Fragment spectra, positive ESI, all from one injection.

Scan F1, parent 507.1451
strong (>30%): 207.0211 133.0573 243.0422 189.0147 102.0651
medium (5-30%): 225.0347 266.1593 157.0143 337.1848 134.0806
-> Fragments with one fitting formula: 134.0806 C5H12NO3+, 102.0651 C3H8N3O+. Retention time: 208 s.

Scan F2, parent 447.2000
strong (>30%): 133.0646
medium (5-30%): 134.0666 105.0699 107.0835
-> Best ion formula, uncertain: C24H31O8+. Another ion of the same compound would help confirm this. Confidence 0.75. Retention time: 255 s.
Peaks:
m/z 105.0699 C8H9+
m/z 133.0646 C9H9O+

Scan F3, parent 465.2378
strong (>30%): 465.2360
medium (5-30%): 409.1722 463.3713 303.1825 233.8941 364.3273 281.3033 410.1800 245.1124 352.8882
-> Best ion formula, uncertain: C25H34N2NaO5+. Another ion of the same compound would help confirm this. Retention time: 475 s.

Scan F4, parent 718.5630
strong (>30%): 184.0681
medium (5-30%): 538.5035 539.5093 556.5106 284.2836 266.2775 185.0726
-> Precursor loses C6H10O5 to 556.5106, C6H12O6 to 538.5035. Retention time: 681 s.

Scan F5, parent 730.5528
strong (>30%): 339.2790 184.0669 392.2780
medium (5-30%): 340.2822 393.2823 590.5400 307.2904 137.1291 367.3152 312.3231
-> No annotation. Retention time: 699 s.

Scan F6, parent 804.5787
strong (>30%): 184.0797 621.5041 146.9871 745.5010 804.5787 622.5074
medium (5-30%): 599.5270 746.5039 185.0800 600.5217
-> Precursor loses C3H9N to 745.5010. Retention time: 730 s.

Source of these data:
Organism or sample type: Homo sapiens
Instrument: maXis
Preparation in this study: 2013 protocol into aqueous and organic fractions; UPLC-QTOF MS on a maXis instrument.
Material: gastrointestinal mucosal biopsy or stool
Method: organic extract, maXis
Dataset: Human dataset
Repository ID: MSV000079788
